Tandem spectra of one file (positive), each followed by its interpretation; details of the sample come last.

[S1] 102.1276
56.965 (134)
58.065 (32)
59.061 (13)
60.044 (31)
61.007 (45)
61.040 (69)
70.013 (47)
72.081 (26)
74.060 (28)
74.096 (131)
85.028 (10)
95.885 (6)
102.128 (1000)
The ion is C6H16N+. RT = 9.6 min

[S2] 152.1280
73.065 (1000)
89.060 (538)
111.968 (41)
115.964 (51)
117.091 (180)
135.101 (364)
Tentatively 2-(2-Ethoxyethoxy)ethanol, CCOCCOCCO (C6H14O3, [M+NH4]+). RT = 9.6 min.
Ranked candidates for C6H14O3 [M+NH4]+: 2-(2-Ethoxyethoxy)ethanol, CCOCCOCCO 0.65 | something else 0.35
Assigned peaks: 73.065: C4H9O+ (loss of C2H9NO2) | 89.060: C4H9O2+ (loss of C2H9NO) | 117.091: C6H13O2+ (loss of H2O + NH3) | 135.101: C6H15O3+ (loss of NH3)

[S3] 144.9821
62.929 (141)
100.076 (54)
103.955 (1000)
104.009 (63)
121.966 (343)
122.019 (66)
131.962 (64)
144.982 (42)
Likely inorganic or metal-containing ion. RT = 9.6 min

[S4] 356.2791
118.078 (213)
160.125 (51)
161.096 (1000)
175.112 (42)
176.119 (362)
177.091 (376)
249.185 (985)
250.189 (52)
Tentatively 1,4-bis(2-tert-butylperoxypropan-2-yl)benzene, CC(C)(C)OOC(C)(C)c1ccc(C(C)(C)OOC(C)(C)C)cc1 (C20H34O4, [M+NH4]+). RT = 9.6 min.
Ranked candidates for C20H34O4 [M+NH4]+: 1,4-bis(2-tert-butylperoxypropan-2-yl)benzene, CC(C)(C)OOC(C)(C)c1ccc(C(C)(C)OOC(C)(C)C)cc1 0.57 | something else 0.43
Assigned peaks: 118.078: C9H10+• | 161.096: C11H13O+ (loss of C9H25NO3) | 175.112: C12H15O+ (loss of C8H23NO3) | 176.119: C12H16O+• | 177.091: C11H13O2+ (loss of C9H25NO2)

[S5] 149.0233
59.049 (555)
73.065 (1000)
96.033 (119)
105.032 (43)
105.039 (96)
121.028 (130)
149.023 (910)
Tentative composition C8H5O3+. Possibly formed in the source. Much of the strong signal is not assigned to this ion. RT = 9.7 min

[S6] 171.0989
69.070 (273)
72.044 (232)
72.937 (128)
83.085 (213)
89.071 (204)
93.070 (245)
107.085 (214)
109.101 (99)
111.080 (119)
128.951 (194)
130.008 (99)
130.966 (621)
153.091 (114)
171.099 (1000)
The ion is C7H16NaO3+. This ion alone may not settle the call. RT = 9.7 min

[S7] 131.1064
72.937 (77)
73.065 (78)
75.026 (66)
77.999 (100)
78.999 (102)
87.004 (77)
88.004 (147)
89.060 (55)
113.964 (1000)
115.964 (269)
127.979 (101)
The ion is C7H15O2+. This ion alone may not settle the call. Much of the strong signal is not assigned to this ion. RT = 9.7 min

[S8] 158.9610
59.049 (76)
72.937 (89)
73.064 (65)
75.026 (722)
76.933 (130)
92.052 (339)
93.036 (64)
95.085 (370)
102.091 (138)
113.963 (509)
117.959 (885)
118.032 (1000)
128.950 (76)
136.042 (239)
Likely inorganic or metal-containing ion. This scan alone may not settle the call. RT = 9.7 min

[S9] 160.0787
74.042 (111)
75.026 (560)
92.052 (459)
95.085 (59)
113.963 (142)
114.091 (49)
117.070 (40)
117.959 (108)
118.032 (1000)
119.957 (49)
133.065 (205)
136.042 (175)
Tentative composition C7H14NOS+. RT = 9.7 min.
Assigned peaks: 75.026: C3H7S+ (loss of C4H7NO) | 92.052: C3H10NS+ (loss of C4H4O) | 95.085: C7H11+ (loss of H3NOS) | 114.091: C6H12NO+ (loss of CH2S) | 118.032: C4H8NOS+ (loss of C3H6)

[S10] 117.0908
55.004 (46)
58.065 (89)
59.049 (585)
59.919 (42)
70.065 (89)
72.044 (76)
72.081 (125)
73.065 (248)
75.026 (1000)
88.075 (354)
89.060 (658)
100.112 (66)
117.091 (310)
Tentative composition C6H13O2+. RT = 9.7 min.
Assigned peaks: 59.049: C3H7O+ (loss of C3H6O) | 73.065: C4H9O+ (loss of C2H4O) | 89.060: C4H9O2+ (loss of C2H4) | 117.091: C6H13O2+ (precursor)

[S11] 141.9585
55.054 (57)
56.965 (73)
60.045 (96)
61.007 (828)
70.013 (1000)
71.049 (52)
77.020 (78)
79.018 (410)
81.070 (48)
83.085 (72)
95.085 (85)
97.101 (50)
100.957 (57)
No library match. Formula: undetermined. RT = 9.7 min

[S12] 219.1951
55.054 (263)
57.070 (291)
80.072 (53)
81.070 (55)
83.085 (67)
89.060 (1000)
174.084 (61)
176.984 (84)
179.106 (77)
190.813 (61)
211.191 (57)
C12H27O3+; most likely C12H26O3 as [M+H]+. No structure assigned. This scan alone may not settle the call. RT = 9.7 min.
Assigned peaks: 55.054: C4H7+ (loss of C8H20O3) | 57.070: C4H9+ (loss of C8H18O3) | 81.070: C6H9+ (loss of C6H18O3) | 83.085: C6H11+ (loss of C6H16O3)

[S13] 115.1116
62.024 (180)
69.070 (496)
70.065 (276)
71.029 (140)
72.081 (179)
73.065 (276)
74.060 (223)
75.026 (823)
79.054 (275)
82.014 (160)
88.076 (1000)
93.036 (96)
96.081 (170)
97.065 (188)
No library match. Formula: undetermined. Neutral losses: C3H6 to 73.065, C2H6O to 69.070. By mass alone: 72.081 C4H10N+, 70.065 C4H8N+, 69.070 C5H9+. Possible markers: 70.065 (proline immonium). RT = 9.7 min

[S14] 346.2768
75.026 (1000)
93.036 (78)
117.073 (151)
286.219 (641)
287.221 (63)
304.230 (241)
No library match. Candidate ion formulas, none certain: C19H40NO2S+ (67% of fragment height). Neutral losses: C3H6 to 304.230. RT = 9.7 min

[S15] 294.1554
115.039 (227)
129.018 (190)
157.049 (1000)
[M+NH4]+ of C12H20O7, probably Triethyl citrate, CCOC(=O)CC(O)(CC(=O)OCC)C(=O)OCC. RT = 9.7 min.
Ranked candidates for C12H20O7 [M+NH4]+: Triethyl citrate, CCOC(=O)CC(O)(CC(=O)OCC)C(=O)OCC 0.87 | something else 0.13
Assigned peaks: 115.039: C5H7O3+ (loss of C7H17NO4) | 129.018: C5H5O4+ (loss of C7H19NO3) | 157.049: C7H9O4+ (loss of C5H15NO3)

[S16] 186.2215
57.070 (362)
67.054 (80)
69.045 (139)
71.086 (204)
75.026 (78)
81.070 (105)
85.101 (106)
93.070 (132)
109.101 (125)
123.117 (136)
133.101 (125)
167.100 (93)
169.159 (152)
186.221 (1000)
The ion is C12H28N+. RT = 9.8 min

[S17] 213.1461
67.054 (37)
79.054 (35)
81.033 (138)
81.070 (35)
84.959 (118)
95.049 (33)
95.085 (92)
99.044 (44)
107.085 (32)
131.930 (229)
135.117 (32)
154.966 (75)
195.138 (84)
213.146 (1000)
The ion is C10H22NaO3+. This ion alone may not settle the call. RT = 9.8 min

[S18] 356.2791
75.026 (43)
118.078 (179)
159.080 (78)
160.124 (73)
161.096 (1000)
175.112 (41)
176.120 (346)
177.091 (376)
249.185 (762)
Tentatively 1,4-bis(2-tert-butylperoxypropan-2-yl)benzene, CC(C)(C)OOC(C)(C)c1ccc(C(C)(C)OOC(C)(C)C)cc1 (C20H34O4, [M+NH4]+). RT = 9.8 min.
Ranked candidates for C20H34O4 [M+NH4]+: 1,4-bis(2-tert-butylperoxypropan-2-yl)benzene, CC(C)(C)OOC(C)(C)c1ccc(C(C)(C)OOC(C)(C)C)cc1 0.57 | something else 0.43
Assigned peaks: 118.078: C9H10+• | 159.080: C11H11O+ (loss of C9H27NO3) | 161.096: C11H13O+ (loss of C9H25NO3) | 175.112: C12H15O+ (loss of C8H23NO3) | 176.120: C12H16O+• | 177.091: C11H13O2+ (loss of C9H25NO2)

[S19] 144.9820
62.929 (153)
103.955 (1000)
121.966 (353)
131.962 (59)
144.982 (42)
Likely inorganic or metal-containing ion. RT = 9.8 min

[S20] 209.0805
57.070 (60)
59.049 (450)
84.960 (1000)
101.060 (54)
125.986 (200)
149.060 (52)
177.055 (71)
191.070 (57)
The ion is C11H13O4+. Much of the strong signal is not assigned to this ion. RT = 9.8 min

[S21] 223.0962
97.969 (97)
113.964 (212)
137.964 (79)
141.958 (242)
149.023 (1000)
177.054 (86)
Tentatively Diethyl phthalate, CCOC(=O)c1ccccc1C(=O)OCC (C12H14O4, [M+H]+). RT = 9.9 min.
Ranked candidates for C12H14O4 [M+H]+: Diethyl phthalate, CCOC(=O)c1ccccc1C(=O)OCC 0.63 | something else 0.37
Assigned peaks: 149.023: C8H5O3+ (loss of C4H10O) | 177.054: C10H9O3+ (loss of C2H6O)

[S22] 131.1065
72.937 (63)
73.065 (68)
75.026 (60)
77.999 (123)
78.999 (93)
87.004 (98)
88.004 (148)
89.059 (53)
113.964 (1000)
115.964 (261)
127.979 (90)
The ion is C7H15O2+. This ion alone may not settle the call. Much of the strong signal is not assigned to this ion. RT = 9.9 min

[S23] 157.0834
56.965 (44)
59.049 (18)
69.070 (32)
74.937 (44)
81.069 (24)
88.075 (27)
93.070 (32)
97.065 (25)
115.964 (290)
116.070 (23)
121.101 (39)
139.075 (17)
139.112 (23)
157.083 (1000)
Tentative composition C6H14NaO3+. This spectrum alone may not be enough to confirm it. RT = 9.9 min

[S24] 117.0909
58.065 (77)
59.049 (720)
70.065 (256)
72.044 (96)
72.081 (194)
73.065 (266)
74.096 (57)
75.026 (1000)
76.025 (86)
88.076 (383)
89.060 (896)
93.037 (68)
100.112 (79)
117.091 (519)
The ion at 59.049 would be the monomer if this is a proton-bound dimer. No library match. Formula: undetermined. Neutral losses: C2H4 to 89.060. By mass alone: 89.060 C4H9O2+, 88.076 C4H10NO+, 72.081 C4H10N+, 72.044 C3H6NO+, 70.065 C4H8N+, 59.049 C3H7O+, 58.065 C3H8N+. Possible markers: 89.060 (polyethylene glycol unit), 70.065 (proline immonium). RT = 9.9 min

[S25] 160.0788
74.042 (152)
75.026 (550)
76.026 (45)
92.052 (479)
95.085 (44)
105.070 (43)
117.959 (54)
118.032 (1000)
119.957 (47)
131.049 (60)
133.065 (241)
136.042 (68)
Tentative composition C7H14NOS+. RT = 9.9 min.
Assigned peaks: 75.026: C3H7S+ (loss of C4H7NO) | 92.052: C3H10NS+ (loss of C4H4O) | 95.085: C7H11+ (loss of H3NOS) | 118.032: C4H8NOS+ (loss of C3H6)

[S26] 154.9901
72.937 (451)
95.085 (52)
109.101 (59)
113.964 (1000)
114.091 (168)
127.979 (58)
Reads as iron adduct ion (FeC4H7N2O+). RT = 9.9 min

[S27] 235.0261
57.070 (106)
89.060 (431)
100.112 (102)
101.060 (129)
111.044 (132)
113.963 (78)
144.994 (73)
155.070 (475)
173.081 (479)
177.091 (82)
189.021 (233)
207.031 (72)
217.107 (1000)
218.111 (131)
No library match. Formula: undetermined. Neutral losses: CH2O2 to 189.021, SO3 to 155.070. By mass alone: 89.060 C4H9O2+, 57.070 C4H9+. Possible markers: 89.060 (polyethylene glycol unit). RT = 9.9 min

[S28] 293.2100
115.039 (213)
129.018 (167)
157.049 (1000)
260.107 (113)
The ion is C18H29O3+. This scan alone may not settle the call. Much of the strong signal is not assigned to this ion. RT = 9.9 min

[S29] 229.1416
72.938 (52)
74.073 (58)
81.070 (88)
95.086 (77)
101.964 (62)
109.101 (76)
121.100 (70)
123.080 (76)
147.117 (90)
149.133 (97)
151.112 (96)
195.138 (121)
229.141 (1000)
Tentative composition C10H22NaO4+. This ion alone may not settle the call. RT = 9.9 min.
Assigned peaks: 81.070: C6H9+ (loss of C4H13NaO4) | 95.086: C7H11+ (loss of C3H11NaO4) | 109.101: C8H13+ (loss of C2H9NaO4) | 121.100: C9H13+ (loss of CH9NaO4) | 123.080: C8H11O+ (loss of C2H11NaO3) | 151.112: C10H15O+ (loss of H7NaO3) | 229.141: C10H22NaO4+ (precursor)

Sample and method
The study covers: Aspergillaceae sp., Meruliaceae sp.
MS platform: Q Exactive Plus
Extract: 50/50 methanol/water
Material: unwetted wood shavings
Dataset: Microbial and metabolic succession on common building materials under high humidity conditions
Tags: metabolomics, built environment, wood
